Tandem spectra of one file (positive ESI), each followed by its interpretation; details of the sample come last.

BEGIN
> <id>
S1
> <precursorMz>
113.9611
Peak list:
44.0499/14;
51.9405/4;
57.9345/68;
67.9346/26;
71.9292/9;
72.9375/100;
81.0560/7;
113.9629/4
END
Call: Likely inorganic or metal-containing ion.

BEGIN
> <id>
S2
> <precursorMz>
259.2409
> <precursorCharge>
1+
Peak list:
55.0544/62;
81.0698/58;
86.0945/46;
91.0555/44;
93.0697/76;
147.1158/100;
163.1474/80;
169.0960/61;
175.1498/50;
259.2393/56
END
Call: Fragments with one fitting formula: 93.0697 C7H9+, 81.0698 C6H9+, 55.0544 C4H7+.

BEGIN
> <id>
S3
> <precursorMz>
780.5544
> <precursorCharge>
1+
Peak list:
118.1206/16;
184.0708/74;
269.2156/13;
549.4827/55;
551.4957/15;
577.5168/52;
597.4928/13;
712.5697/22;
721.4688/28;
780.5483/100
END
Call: Best ion formula, uncertain: C44H79NO8P+.

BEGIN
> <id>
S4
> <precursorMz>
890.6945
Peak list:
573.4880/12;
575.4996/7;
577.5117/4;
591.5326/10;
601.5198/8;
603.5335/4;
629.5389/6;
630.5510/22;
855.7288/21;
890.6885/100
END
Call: No annotation.

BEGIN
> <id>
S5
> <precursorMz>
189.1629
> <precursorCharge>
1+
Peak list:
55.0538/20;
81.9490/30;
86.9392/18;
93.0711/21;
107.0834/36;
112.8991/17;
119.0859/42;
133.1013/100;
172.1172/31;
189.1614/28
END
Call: Best ion formula, uncertain: C14H21+. A better scan would help confirm this.
Peak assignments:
- 55.0538 C4H7+
- 119.0859 C9H11+ (C5H10 lost)
- 133.1013 C10H13+ (C4H8 lost)
- 189.1614 precursor

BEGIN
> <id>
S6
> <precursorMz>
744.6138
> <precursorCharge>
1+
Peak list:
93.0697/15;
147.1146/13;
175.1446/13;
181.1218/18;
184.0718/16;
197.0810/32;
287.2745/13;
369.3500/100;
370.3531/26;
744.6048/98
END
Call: Fragments with one fitting formula: 93.0697 C7H9+.

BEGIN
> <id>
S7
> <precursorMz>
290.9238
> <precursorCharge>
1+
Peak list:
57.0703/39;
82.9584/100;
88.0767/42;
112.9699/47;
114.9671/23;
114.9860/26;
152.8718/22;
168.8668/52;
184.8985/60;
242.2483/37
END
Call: Likely inorganic or metal-containing ion.

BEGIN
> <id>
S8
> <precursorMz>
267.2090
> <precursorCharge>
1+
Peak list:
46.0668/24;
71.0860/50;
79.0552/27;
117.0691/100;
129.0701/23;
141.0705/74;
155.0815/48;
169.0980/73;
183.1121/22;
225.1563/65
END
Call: Fragments with one fitting formula: 129.0701 C10H9+, 79.0552 C6H7+, 71.0860 C5H11+.

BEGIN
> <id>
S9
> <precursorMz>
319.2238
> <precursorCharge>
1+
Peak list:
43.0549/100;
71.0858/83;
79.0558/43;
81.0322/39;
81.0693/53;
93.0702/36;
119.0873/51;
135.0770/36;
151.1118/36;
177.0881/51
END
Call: Fragments with one fitting formula: 93.0702 C7H9+, 81.0693 C6H9+, 71.0858 C5H11+, 43.0549 C3H7+. Ranked ion formulas (unconfirmed): C15H31N2O5+, score 0.40; C18H32NaO3+, score 0.09.

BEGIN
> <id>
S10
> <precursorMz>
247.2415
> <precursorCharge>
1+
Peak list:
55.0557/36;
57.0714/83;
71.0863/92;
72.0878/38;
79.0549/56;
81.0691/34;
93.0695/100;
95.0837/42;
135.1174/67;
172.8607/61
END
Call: Composition C18H31+; not identified further.

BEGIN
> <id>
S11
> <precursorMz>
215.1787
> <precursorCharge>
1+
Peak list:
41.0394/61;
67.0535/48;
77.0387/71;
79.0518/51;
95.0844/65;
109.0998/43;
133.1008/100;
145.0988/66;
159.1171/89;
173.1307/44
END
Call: Best ion formula, uncertain: C16H23+.
Peak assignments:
- 41.0394 C3H5+
- 67.0535 C5H7+
- 77.0387 C6H5+
- 95.0844 C7H11+
- 109.0998 C8H13+
- 133.1008 C10H13+ (C6H10 lost)
- 159.1171 C12H15+ (C4H8 lost)

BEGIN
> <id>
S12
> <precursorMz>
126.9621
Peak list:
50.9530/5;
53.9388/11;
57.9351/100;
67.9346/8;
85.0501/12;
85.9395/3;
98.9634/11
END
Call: Likely inorganic or metal-containing ion.

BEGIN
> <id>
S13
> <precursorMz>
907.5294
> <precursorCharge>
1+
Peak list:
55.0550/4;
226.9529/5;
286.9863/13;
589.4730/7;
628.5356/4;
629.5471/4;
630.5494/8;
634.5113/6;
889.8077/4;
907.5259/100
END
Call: Fragments with one fitting formula: 55.0550 C4H7+.

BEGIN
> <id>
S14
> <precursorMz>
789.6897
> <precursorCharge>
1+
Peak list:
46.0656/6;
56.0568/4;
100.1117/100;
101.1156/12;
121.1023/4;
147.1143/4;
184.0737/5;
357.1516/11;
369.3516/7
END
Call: Fragments with one fitting formula: 100.1117 C6H14N+, 46.0656 C2H8N+.

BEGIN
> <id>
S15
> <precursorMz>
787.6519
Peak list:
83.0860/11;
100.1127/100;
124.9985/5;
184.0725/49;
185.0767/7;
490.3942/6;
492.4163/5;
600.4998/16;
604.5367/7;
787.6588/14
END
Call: Fragments with one fitting formula: 100.1127 C6H14N+, 83.0860 C6H11+.

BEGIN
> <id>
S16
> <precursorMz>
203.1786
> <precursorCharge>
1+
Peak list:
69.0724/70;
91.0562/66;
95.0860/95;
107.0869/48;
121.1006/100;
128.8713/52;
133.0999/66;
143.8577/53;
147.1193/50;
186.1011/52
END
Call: Composition C15H23+; not identified further. Some main peaks are unassigned, so the spectrum may be mixed.

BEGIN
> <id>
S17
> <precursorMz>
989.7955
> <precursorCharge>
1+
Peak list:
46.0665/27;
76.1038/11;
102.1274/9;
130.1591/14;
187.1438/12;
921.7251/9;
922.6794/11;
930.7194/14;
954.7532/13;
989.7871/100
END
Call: Losses from the precursor: H2O + NH3 to 954.7532, C3H9N to 930.7194. Fragments with one fitting formula: 130.1591 C8H20N+, 102.1274 C6H16N+.

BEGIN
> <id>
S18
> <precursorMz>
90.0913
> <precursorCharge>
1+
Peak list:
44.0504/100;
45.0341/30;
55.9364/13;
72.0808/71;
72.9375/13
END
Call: Best ion formula, uncertain: C4H12NO+. The call may need more than this one scan.
Peak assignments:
- 44.0504 C2H6N+ (C2H6O lost)
- 45.0341 C2H5O+ (C2H7N lost)
- 72.0808 C4H10N+ (H2O lost)
Chance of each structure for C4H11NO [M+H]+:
- Dimethylethanolamine, CN(C)CCO (0.35)
- 2-(ethylamino)ethanol, CCNCCO (0.21)
- none of these (0.44)

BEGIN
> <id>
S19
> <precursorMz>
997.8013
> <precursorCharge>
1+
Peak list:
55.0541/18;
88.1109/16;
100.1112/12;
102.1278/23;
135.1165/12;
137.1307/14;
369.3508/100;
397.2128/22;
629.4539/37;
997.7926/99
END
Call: Fragments with one fitting formula: 135.1165 C10H15+, 102.1278 C6H16N+, 100.1112 C6H14N+, 88.1109 C5H14N+, 55.0541 C4H7+.

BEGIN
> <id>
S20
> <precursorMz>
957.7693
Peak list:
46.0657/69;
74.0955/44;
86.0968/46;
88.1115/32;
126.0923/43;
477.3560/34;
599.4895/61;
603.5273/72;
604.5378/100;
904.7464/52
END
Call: Fragments with one fitting formula: 126.0923 C7H12NO+, 88.1115 C5H14N+, 86.0968 C5H12N+, 74.0955 C4H12N+, 46.0657 C2H8N+.

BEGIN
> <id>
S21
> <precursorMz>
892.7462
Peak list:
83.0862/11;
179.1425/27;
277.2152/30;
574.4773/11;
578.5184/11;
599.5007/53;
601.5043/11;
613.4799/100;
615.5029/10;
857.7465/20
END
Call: Fragments with one fitting formula: 83.0862 C6H11+.

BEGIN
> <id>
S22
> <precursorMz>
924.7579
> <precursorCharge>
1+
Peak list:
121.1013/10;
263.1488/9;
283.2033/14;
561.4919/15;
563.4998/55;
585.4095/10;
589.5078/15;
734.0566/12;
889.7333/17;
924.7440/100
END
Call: Fragments with one fitting formula: 121.1013 C9H13+.

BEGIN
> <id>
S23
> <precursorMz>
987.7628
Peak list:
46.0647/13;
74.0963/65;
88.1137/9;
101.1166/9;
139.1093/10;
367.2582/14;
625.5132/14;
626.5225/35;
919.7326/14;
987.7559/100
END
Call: Fragments with one fitting formula: 74.0963 C4H12N+, 46.0647 C2H8N+.

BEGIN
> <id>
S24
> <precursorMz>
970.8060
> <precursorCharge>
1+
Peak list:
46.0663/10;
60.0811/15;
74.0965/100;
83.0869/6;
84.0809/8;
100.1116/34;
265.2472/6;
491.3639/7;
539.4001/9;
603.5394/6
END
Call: Fragments with one fitting formula: 100.1116 C6H14N+, 84.0809 C5H10N+, 74.0965 C4H12N+, 60.0811 C3H10N+.

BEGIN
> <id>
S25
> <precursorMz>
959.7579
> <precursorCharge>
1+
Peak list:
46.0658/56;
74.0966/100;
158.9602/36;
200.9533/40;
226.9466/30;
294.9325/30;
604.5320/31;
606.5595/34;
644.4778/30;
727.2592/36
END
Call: Fragments with one fitting formula: 74.0966 C4H12N+, 46.0658 C2H8N+.

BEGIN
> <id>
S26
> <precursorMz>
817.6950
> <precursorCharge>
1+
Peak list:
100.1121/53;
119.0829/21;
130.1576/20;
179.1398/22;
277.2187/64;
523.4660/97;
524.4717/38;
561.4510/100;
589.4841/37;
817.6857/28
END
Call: Fragments with one fitting formula: 130.1576 C8H20N+, 100.1121 C6H14N+.

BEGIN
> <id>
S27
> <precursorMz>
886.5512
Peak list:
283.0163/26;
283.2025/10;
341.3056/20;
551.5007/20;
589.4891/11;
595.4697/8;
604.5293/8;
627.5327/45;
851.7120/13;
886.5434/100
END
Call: Unknown.

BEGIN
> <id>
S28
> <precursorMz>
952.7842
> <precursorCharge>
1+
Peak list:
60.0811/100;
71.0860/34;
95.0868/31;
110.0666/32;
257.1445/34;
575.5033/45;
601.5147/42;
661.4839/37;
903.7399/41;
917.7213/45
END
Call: Fragments with one fitting formula: 71.0860 C5H11+, 60.0811 C3H10N+.

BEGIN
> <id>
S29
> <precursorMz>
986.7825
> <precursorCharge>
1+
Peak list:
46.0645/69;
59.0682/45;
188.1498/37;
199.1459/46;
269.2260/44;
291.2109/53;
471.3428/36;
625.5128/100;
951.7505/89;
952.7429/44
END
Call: Fragments with one fitting formula: 46.0645 C2H8N+.

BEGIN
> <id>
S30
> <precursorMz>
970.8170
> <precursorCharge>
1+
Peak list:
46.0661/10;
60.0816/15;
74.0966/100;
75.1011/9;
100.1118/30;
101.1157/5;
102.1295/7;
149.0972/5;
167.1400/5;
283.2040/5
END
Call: Fragments with one fitting formula: 100.1118 C6H14N+, 74.0966 C4H12N+, 60.0816 C3H10N+, 46.0661 C2H8N+.

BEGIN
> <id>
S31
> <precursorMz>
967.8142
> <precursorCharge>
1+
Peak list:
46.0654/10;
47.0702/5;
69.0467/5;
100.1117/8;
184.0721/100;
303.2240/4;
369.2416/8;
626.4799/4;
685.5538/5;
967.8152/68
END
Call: Fragments with one fitting formula: 100.1117 C6H14N+, 46.0654 C2H8N+.

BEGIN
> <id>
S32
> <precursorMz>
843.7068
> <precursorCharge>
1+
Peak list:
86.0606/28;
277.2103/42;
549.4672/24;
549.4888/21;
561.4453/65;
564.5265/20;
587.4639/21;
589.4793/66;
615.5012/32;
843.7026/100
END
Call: Fragments with one fitting formula: 86.0606 C4H8NO+.

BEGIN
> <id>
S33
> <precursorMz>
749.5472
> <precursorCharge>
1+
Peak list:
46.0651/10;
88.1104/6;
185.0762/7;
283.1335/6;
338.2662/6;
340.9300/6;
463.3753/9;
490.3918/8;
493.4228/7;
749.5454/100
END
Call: Fragments with one fitting formula: 46.0651 C2H8N+.

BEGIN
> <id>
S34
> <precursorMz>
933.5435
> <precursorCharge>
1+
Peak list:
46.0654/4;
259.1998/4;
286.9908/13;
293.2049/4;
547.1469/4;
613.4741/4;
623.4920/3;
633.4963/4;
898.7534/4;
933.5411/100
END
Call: Fragments with one fitting formula: 46.0654 C2H8N+.

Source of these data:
Sample origin: Homo sapiens
Mass spectrometer: 6545 Q-TOF LC/MS
Title: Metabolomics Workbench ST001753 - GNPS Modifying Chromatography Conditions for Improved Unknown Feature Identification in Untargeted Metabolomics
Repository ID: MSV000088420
